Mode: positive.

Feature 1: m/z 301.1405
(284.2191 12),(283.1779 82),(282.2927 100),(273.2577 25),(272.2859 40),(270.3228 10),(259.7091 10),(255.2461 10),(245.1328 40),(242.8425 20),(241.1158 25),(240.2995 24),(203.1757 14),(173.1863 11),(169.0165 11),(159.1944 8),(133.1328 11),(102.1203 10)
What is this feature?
Ion formula probably C16H22NaO4+. Another ion of the same compound would help confirm this. Retention 9.7 min.

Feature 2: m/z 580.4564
(580.4567 100) precursor,(524.3937 3),(398.2533 2),(342.1908 3),(321.2058 13) C19H29O4+,(304.2844 5) C17H38NO3+,(265.1433 90) C15H21O4+,(256.2635 3),(237.1486 6) C14H21O3+,(221.1172 6) C13H17O3+
What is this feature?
Ion formula probably C34H62NO6+. A better scan would help confirm this. Confidence 0.58. Retention 9.8 min.

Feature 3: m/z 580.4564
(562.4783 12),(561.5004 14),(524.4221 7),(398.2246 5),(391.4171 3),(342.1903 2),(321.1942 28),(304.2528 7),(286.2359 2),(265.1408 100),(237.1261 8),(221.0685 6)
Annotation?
Ion formula probably C34H62NO6+. A better scan would help confirm this. Retention 9.8 min.

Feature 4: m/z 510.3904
(510.3909 67) precursor,(184.0733 23) C5H15NO4P+,(124.9997 4) C2H6O4P+,(104.1067 100) C5H14NO+
Which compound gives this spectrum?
Likely the lipid LPC O-18:0 (C26H56NO6P, [M+H]+). Confidence 0.76. Retention 9.8 min.

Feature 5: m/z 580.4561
(580.4565 100) precursor,(524.3942 3),(321.2057 14) C19H29O4+,(304.2842 6) C17H38NO3+,(265.1432 95) C15H21O4+,(256.2635 3),(237.1484 4),(221.1172 5) C13H17O3+
Annotation?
Ion formula probably C34H62NO6+. A better scan would help confirm this. Confidence 0.69. Retention 9.9 min.

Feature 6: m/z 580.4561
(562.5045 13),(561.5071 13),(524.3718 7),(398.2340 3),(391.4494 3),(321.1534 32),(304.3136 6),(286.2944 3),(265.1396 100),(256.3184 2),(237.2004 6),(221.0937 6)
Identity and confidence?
Ion formula probably C34H62NO6+. A better scan would help confirm this. Some main peaks are unassigned, so the spectrum may be mixed. Retention 9.9 min.

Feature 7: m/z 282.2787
(282.2789 100) precursor,(265.2523 25) C18H33O+ (loss of NH3),(247.2419 32) C18H31+ (loss of H2O + NH3),(177.1638 4),(163.1480 6),(149.1324 8) C11H17+,(142.1226 5) C8H16NO+,(139.1117 4) C9H15O+,(135.1167 9) C10H15+,(128.1070 7) C7H14NO+,(123.1168 4) C9H15+,(121.1009 6) C9H13+,(114.0911 8) C6H12NO+,(111.1167 9) C8H15+,(109.1008 6) C8H13+,(100.0754 5) C5H10NO+,(97.1008 11) C7H13+,(95.0851 6) C7H11+
Annotation?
Tentatively the lipid FA 18:1 amide (C18H35NO, [M+H]+). Confidence 0.61. Retention 10.0 min.

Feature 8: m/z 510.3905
(492.4062 3),(467.2498 3),(449.2399 33),(270.2785 9) C17H36NO+,(267.1590 16),(198.0885 5) C6H17NO4P+,(184.0731 20) C5H15NO4P+,(167.9795 17),(124.9996 4),(104.1066 100) C5H14NO+
What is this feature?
Tentatively the lipid LPC O-18:0 (C26H56NO6P, [M+H]+). Confidence 0.67. Retention 10.0 min.

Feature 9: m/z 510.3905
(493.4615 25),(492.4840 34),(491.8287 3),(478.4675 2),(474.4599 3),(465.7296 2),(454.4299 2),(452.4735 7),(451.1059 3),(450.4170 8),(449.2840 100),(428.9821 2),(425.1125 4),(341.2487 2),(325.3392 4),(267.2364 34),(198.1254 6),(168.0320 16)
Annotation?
The ion is C26H57NO6P+. A better scan would help confirm this. Some main peaks are unassigned, so the spectrum may be mixed. Retention 10.0 min.

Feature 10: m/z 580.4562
(580.4569 100) precursor,(524.3942 7) C30H54NO6+ (loss of C4H8),(523.3867 2),(321.2061 5) C19H29O4+,(304.2845 5) C17H38NO3+,(270.2788 2),(265.1434 66) C15H21O4+,(256.2638 2),(237.1487 18) C14H21O3+,(221.1173 4) C13H17O3+,(209.0809 2)
What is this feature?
Ion formula probably C34H62NO6+. A better scan would help confirm this. Confidence 0.68. Retention 10.1 min.

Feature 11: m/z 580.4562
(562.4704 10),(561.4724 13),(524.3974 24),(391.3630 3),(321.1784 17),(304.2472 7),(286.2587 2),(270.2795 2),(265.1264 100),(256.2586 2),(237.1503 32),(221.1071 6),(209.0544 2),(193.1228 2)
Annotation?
Ion formula probably C34H62NO6+. A better scan would help confirm this. Some main peaks are unassigned, so the spectrum may be mixed. Retention 10.1 min.

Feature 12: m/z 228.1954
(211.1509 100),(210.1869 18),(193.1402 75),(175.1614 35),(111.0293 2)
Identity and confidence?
Ion formula probably C13H26NO2+. A better scan would help confirm this. Some main peaks are unassigned, so the spectrum may be mixed. Retention 10.3 min.

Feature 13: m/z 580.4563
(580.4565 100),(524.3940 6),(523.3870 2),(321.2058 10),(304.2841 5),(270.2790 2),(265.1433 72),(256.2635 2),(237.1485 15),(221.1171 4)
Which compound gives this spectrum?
Candidate ion formulas, none certain: C34H62NO6+, score 0.87. Assuming C34H62NO6+: assigned ions: 524.3940 C30H54NO6+, 321.2058 C19H29O4+, 304.2841 C17H38NO3+, 265.1433 C15H21O4+, 237.1485 C14H21O3+, 221.1171 C13H17O3+. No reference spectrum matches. Retention 10.3 min.

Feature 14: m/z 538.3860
(538.3854 48) precursor,(341.3047 12) C21H41O3+,(198.0887 100) C6H17NO4P+,(139.0154 4),(104.1067 19) C5H14NO+
Which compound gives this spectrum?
Ion C27H57NO7P+, likely [M+H]+ of C27H56NO7P; structure open. Likely class: Glycerophospholipids. Confidence 0.87. Retention 10.3 min.
Ranked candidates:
0.07 CCCCCCCCCCCCCCCCOCC(COP(=O)([O-])OCCC[N+](C)(C)C)OC(C)=O as [M+H]+
0.04 CCCCCCCCCCCCCCCCOCC(COP(=O)(OC)OCC[N+](C)(C)C)OC(C)=O as [M]+
0.04 CCCCCCCCCCCCCCCCCC(=O)OCC(O)COP(=O)([O-])OCCC[N+](C)(C)C as [M+H]+
0.85 not listed

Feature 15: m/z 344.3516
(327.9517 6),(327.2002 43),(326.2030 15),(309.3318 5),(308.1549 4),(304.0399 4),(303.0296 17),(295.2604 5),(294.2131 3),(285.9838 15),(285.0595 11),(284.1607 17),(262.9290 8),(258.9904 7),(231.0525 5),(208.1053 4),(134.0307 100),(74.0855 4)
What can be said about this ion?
Ion formula probably C21H46NO2+. A better scan would help confirm this. Retention 10.6 min.

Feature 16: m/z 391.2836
(273.2977 4),(272.2940 10),(270.2787 100),(242.2485 3),(210.1121 2),(164.9206 2),(150.0265 22),(149.0596 85) C9H9O2+,(149.0232 43) C8H5O3+,(128.9542 2),(113.0595 5) C6H9O2+,(105.0331 3)
Which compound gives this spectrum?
Ion C24H39O4+, likely [M+H]+ of C24H38O4; structure open. Likely class: Benzene and substituted derivatives. A better scan would help confirm this. Confidence 0.78. Retention 10.8 min.

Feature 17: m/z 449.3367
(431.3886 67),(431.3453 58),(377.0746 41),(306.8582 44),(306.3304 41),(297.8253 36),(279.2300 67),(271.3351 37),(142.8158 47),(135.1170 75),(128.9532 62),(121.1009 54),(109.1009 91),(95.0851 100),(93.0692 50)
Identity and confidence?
Ion formula probably C26H45N2O4+. A better scan would help confirm this. Retention 10.8 min.

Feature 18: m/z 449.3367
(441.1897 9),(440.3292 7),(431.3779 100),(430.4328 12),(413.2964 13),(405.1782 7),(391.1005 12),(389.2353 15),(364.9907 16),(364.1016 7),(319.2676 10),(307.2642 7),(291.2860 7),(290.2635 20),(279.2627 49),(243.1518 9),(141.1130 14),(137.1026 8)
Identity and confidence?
Ion formula probably C26H45N2O4+. A better scan would help confirm this. Some main peaks are unassigned, so the spectrum may be mixed. Retention 10.8 min.

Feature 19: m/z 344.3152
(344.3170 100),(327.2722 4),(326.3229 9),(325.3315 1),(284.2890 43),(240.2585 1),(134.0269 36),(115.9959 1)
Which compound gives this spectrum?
The ion is C20H42NO3+. A better scan would help confirm this. Retention 10.9 min.

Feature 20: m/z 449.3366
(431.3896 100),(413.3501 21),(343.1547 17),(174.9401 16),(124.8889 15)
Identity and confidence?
Ion formula probably C26H45N2O4+. A better scan would help confirm this. Retention 11.0 min.

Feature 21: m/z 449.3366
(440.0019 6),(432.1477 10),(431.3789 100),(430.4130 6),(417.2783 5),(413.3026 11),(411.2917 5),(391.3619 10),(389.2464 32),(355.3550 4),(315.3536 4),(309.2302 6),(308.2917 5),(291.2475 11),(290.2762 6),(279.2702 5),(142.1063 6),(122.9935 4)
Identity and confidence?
Ion formula probably C26H45N2O4+. A better scan would help confirm this. Some main peaks are unassigned, so the spectrum may be mixed. Retention 11.0 min.

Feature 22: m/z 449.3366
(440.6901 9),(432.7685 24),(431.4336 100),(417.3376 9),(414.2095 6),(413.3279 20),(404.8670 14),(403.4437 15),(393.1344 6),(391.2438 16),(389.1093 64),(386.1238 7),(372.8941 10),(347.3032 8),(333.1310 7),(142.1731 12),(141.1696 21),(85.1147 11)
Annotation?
Ion formula probably C26H45N2O4+. A better scan would help confirm this. Some main peaks are unassigned, so the spectrum may be mixed. Retention 11.1 min.

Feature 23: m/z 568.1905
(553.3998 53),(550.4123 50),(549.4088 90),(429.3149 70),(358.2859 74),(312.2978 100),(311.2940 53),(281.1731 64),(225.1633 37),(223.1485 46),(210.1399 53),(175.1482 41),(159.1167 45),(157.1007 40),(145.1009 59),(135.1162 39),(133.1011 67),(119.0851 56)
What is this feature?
Likely siloxane background ion. A better scan would help confirm this. Confidence 0.93. Retention 11.1 min.

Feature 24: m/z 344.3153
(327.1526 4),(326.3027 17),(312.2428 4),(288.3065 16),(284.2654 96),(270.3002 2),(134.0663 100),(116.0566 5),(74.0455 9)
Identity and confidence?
The ion is C20H42NO3+. A better scan would help confirm this. Retention 11.2 min.

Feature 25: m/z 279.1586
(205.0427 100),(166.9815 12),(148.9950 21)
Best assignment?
The ion is C16H23O4+. A better scan would help confirm this. Some main peaks are unassigned, so the spectrum may be mixed. Retention 11.2 min.

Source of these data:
Sample origin: Homo sapiens
Preparation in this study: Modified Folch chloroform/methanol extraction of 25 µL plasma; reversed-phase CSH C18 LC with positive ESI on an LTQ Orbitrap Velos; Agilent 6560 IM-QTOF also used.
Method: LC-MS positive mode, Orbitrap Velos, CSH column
Extract: modified Folch chloroform/methanol
Material: plasma
Study: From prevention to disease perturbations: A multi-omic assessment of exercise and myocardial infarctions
